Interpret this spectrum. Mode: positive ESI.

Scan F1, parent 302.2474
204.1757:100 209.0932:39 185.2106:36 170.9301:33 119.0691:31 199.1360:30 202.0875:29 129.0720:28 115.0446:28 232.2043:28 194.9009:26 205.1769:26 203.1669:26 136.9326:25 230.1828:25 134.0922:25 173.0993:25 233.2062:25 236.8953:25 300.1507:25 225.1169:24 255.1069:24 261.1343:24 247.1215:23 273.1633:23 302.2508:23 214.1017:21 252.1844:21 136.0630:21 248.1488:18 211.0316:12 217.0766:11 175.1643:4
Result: Tentative composition C20H32NO+. Much of the strong signal is not assigned to this ion. RT = 271 s

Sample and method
MS platform: maXis
Extract: methanol
Dose: 10 µM
Run type: standard
Data set: NIH Pharmacologically Active Library
Repository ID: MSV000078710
